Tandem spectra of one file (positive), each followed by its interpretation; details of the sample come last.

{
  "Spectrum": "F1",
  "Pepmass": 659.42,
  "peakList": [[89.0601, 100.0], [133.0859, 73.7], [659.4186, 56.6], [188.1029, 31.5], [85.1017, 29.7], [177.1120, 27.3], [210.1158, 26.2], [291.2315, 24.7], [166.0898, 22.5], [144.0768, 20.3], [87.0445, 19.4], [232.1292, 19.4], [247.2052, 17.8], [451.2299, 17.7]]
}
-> Small ions: 144.0768 C5H10N3O2+, 133.0859 C6H13O3+, 89.0601 C4H9O2+, 87.0445 C4H7O2+, 85.1017 C6H13+. Commonly read as 133.0859 (polyethylene glycol unit), 89.0601 (polyethylene glycol unit), though other structures fit. RT 6.9 min.

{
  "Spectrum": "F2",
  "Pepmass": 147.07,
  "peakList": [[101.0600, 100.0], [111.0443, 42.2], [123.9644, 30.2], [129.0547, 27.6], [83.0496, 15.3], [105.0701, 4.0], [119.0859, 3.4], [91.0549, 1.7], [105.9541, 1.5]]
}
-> Unassigned. RT 6.3 min.

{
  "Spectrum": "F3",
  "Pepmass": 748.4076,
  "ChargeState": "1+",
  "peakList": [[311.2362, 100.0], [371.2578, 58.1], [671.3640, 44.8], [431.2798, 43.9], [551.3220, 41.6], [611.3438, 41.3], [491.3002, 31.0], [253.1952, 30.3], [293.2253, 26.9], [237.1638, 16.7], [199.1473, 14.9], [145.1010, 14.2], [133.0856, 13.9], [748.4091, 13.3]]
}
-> Small ions: 145.1010 C11H13+. RT 6.4 min.

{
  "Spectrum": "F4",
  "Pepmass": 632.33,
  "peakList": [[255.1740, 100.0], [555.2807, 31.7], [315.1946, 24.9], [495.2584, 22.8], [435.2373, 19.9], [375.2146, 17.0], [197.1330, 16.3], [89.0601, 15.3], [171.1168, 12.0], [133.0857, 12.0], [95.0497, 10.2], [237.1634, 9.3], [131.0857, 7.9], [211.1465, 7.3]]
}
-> Small ions: 171.1168 C13H15+, 131.0857 C10H11+, 95.0497 C6H7O+, 89.0601 C4H9O2+. Commonly read as 89.0601 (polyethylene glycol unit), though other structures fit. RT 5.9 min.

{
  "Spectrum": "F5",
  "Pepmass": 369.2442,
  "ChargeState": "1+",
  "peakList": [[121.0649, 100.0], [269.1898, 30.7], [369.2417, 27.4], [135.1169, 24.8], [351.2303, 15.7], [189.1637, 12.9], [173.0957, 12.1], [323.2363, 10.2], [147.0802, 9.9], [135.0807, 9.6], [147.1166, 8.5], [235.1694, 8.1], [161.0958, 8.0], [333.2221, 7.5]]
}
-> Small ions: 147.1166 C11H15+, 135.1169 C10H15+, 135.0807 C9H11O+, 121.0649 C8H9O+. RT 6.3 min.

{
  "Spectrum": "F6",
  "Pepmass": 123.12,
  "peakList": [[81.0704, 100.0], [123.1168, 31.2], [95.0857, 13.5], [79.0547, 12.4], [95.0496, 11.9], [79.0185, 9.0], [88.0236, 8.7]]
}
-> Not annotated. RT 6.3 min.

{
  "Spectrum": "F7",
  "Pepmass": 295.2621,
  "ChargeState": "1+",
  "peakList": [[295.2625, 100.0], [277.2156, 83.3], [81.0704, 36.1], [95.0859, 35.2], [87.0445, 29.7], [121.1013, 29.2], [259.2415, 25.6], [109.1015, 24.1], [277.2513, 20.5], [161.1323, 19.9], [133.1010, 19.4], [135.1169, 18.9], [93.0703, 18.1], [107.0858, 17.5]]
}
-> Small ions: 135.1169 C10H15+, 121.1013 C9H13+, 109.1015 C8H13+, 107.0858 C8H11+, 95.0859 C7H11+, 93.0703 C7H9+, 87.0445 C4H7O2+, 81.0704 C6H9+. RT 6.9 min.

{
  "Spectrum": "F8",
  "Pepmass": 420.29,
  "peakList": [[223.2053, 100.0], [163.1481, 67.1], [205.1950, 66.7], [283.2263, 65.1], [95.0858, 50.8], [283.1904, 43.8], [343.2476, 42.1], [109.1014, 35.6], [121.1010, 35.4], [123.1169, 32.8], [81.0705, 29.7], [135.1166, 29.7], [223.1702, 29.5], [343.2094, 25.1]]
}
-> Small ions: 163.1481 C12H19+, 135.1166 C10H15+, 123.1169 C9H15+, 121.1010 C9H13+, 109.1014 C8H13+, 95.0858 C7H11+, 81.0705 C6H9+. RT 6.2 min.

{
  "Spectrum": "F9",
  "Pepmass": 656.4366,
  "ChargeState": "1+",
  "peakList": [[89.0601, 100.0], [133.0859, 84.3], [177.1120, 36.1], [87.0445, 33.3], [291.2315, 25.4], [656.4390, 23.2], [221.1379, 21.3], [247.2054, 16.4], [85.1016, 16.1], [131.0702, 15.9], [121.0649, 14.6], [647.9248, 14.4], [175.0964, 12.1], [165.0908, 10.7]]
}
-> Small ions: 133.0859 C6H13O3+, 131.0702 C6H11O3+, 121.0649 C8H9O+, 89.0601 C4H9O2+, 87.0445 C4H7O2+, 85.1016 C6H13+. Commonly read as 133.0859 (polyethylene glycol unit), 89.0601 (polyethylene glycol unit), though other structures fit. RT 6.8 min.

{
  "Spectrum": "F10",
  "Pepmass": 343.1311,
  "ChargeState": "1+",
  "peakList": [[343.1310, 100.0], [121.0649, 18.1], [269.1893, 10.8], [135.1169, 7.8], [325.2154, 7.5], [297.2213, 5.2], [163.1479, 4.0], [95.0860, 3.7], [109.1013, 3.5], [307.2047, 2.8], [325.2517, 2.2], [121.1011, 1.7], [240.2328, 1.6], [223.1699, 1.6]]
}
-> Small ions: 163.1479 C12H19+, 135.1169 C10H15+, 121.1011 C9H13+, 121.0649 C8H9O+, 109.1013 C8H13+, 95.0860 C7H11+. RT 5.9 min.

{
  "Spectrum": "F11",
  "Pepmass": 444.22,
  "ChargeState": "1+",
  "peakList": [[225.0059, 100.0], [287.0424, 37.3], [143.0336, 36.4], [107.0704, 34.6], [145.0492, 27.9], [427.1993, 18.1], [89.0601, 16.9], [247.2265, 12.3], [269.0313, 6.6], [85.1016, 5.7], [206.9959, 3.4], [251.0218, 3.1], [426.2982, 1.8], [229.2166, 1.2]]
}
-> Small ions: 107.0704 C4H11O3+, 89.0601 C4H9O2+, 85.1016 C6H13+. Commonly read as 89.0601 (polyethylene glycol unit), though other structures fit. RT 5.8 min.

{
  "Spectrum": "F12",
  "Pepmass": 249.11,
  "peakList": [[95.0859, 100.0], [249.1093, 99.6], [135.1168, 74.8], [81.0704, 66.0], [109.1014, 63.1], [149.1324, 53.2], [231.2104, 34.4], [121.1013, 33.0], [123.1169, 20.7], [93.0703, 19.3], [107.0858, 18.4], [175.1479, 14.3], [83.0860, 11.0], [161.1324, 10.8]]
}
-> Small ions: 149.1324 C11H17+, 135.1168 C10H15+, 123.1169 C9H15+, 121.1013 C9H13+, 109.1014 C8H13+, 107.0858 C8H11+, 95.0859 C7H11+, 93.0703 C7H9+, 83.0860 C6H11+, 81.0704 C6H9+. RT 5.9 min.

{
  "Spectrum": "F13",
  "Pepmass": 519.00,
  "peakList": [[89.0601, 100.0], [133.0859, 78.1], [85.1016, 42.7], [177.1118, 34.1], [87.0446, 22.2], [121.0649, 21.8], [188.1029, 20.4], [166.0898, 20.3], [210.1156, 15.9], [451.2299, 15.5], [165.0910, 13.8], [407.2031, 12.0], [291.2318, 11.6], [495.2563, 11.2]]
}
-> Small ions: 133.0859 C6H13O3+, 121.0649 C8H9O+, 89.0601 C4H9O2+, 87.0446 C4H7O2+, 85.1016 C6H13+. Commonly read as 133.0859 (polyethylene glycol unit), 89.0601 (polyethylene glycol unit), though other structures fit. RT 6.8 min.

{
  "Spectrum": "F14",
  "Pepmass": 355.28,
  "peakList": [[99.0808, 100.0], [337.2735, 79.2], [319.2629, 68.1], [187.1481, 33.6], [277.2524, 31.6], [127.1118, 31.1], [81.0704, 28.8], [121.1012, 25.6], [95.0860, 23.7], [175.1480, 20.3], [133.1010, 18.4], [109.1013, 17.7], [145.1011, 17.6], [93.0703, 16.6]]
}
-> Small ions: 145.1011 C11H13+, 133.1010 C10H13+, 127.1118 C8H15O+, 121.1012 C9H13+, 109.1013 C8H13+, 99.0808 C6H11O+, 95.0860 C7H11+, 93.0703 C7H9+, 81.0704 C6H9+. RT 6.1 min.

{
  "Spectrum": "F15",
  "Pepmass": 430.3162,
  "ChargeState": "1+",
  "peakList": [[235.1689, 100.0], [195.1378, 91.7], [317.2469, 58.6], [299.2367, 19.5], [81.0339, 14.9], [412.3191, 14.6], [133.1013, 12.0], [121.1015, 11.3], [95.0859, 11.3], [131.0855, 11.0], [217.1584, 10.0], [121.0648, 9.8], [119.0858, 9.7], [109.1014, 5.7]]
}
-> Small ions: 133.1013 C10H13+, 131.0855 C10H11+, 121.1015 C9H13+, 121.0648 C8H9O+, 119.0858 C9H11+, 109.1014 C8H13+, 95.0859 C7H11+, 81.0339 C5H5O+. RT 6.1 min.

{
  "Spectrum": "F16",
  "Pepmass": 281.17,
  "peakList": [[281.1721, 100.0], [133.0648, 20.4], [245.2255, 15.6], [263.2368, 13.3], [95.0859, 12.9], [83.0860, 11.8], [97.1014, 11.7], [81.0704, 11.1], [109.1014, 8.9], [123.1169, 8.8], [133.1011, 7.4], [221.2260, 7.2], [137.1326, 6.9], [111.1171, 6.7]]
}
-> Small ions: 137.1326 C10H17+, 133.1011 C10H13+, 123.1169 C9H15+, 111.1171 C8H15+, 109.1014 C8H13+, 97.1014 C7H13+, 95.0859 C7H11+, 83.0860 C6H11+, 81.0704 C6H9+. RT 6.3 min.

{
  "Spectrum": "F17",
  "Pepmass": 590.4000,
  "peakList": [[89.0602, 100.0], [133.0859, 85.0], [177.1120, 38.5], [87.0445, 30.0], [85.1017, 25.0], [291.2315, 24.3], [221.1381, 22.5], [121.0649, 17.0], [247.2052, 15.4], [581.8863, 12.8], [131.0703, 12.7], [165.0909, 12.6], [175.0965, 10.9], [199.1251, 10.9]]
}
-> Small ions: 133.0859 C6H13O3+, 131.0703 C6H11O3+, 121.0649 C8H9O+, 89.0602 C4H9O2+, 87.0445 C4H7O2+, 85.1017 C6H13+. Commonly read as 133.0859 (polyethylene glycol unit), 89.0602 (polyethylene glycol unit), though other structures fit. RT 6.9 min.

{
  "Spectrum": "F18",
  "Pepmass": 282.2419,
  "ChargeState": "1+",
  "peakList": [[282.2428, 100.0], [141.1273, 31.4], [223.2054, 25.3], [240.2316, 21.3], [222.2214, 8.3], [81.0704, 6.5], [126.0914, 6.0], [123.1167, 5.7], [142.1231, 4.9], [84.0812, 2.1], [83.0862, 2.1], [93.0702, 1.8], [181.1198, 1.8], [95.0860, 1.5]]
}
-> Small ions: 142.1231 C8H16NO+, 141.1273 C9H17O+, 126.0914 C7H12NO+, 123.1167 C9H15+, 93.0702 C7H9+, 84.0812 C5H10N+, 83.0862 C6H11+, 81.0704 C6H9+. RT 5.7 min.

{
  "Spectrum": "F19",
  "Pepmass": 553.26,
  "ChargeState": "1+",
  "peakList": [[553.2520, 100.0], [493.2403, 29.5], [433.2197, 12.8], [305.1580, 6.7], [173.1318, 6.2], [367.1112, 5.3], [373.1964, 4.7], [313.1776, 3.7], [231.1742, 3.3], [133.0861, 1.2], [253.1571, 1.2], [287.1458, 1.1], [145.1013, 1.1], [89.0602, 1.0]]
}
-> Small ions: 173.1318 C13H17+. RT 5.8 min.

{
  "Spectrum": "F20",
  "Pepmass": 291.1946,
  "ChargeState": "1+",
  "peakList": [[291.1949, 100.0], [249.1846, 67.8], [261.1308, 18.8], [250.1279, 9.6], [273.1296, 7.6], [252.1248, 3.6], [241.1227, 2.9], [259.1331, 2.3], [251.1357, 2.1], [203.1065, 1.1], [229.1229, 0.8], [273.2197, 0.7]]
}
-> No confident match or formula. RT 6.4 min.

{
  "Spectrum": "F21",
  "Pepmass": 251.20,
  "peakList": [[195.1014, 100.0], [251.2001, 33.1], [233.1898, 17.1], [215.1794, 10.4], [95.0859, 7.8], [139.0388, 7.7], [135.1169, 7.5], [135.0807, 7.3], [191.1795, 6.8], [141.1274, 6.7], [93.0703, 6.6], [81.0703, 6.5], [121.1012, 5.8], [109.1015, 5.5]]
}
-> Small ions: 141.1274 C9H17O+, 135.1169 C10H15+, 135.0807 C9H11O+, 121.1012 C9H13+, 109.1015 C8H13+, 95.0859 C7H11+, 93.0703 C7H9+, 81.0703 C6H9+. RT 6.0 min.

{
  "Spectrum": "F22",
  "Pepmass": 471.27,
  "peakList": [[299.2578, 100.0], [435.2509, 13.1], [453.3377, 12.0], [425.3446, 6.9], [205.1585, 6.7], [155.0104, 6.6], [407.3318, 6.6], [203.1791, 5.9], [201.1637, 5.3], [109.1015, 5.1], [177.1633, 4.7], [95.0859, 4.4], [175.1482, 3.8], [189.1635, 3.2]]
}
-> Small ions: 109.1015 C8H13+. RT 6.3 min.

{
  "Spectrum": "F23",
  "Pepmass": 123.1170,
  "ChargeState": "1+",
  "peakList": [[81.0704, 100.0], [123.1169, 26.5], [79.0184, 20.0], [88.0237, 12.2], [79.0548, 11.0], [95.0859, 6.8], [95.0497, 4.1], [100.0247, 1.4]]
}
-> Small ions: 95.0859 C7H11+, 81.0704 C6H9+, 79.0548 C6H7+. RT 5.7 min.

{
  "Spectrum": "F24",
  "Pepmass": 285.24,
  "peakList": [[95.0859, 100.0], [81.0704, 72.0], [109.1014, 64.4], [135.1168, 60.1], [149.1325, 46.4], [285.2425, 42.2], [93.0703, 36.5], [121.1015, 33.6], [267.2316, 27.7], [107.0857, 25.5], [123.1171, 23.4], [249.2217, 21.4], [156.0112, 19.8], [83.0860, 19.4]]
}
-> Small ions: 83.0860 C6H11+, 81.0704 C6H9+. RT 5.9 min.

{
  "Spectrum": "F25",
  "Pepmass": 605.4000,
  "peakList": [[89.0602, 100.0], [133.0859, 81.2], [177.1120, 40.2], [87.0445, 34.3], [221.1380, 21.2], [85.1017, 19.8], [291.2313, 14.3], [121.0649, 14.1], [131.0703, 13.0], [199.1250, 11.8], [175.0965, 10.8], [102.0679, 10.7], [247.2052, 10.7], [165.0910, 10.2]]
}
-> Small ions: 133.0859 C6H13O3+, 131.0703 C6H11O3+, 121.0649 C8H9O+, 89.0602 C4H9O2+, 87.0445 C4H7O2+, 85.1017 C6H13+. Commonly read as 133.0859 (polyethylene glycol unit), 89.0602 (polyethylene glycol unit), though other structures fit. RT 6.7 min.

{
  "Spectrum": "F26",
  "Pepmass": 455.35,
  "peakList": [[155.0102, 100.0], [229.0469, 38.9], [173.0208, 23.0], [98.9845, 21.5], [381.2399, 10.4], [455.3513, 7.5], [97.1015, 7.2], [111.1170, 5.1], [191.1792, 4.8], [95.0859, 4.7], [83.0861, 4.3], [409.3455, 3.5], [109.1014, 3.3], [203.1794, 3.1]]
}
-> Small ions: 111.1170 C8H15+, 97.1015 C7H13+. RT 6.4 min.

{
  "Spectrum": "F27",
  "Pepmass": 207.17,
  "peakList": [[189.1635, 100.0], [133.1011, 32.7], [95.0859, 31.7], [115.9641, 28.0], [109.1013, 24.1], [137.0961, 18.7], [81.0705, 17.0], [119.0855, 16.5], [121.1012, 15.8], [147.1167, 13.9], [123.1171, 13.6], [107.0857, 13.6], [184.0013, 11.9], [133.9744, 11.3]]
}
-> Unknown. RT 6.4 min.

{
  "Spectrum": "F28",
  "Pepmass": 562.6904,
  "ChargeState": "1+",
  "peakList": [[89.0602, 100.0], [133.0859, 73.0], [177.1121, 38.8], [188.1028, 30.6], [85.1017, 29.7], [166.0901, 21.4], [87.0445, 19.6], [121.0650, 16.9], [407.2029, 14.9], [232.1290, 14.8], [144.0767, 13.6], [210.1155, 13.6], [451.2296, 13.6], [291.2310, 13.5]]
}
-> Small ions: 144.0767 C5H10N3O2+, 133.0859 C6H13O3+, 121.0650 C8H9O+, 89.0602 C4H9O2+, 87.0445 C4H7O2+, 85.1017 C6H13+. Commonly read as 133.0859 (polyethylene glycol unit), 89.0602 (polyethylene glycol unit), though other structures fit. RT 6.9 min.

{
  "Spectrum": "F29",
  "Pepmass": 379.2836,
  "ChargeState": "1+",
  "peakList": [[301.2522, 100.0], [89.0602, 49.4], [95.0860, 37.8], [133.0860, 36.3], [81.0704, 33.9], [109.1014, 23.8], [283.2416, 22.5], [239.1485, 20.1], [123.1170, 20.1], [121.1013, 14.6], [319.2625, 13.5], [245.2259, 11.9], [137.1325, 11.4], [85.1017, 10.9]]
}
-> Small ions: 137.1325 C10H17+, 133.0860 C6H13O3+, 123.1170 C9H15+, 121.1013 C9H13+, 109.1014 C8H13+, 95.0860 C7H11+, 89.0602 C4H9O2+, 85.1017 C6H13+, 81.0704 C6H9+. Commonly read as 133.0860 (polyethylene glycol unit), 89.0602 (polyethylene glycol unit), though other structures fit. RT 6.7 min.

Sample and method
Sample origin: Homo sapiens
Instrument: Q Exactive
Run details: material: feces; method: Q Exactive
Dataset: AMG SeedGrant
Keywords: fecal, American gut, uk gut
Accession: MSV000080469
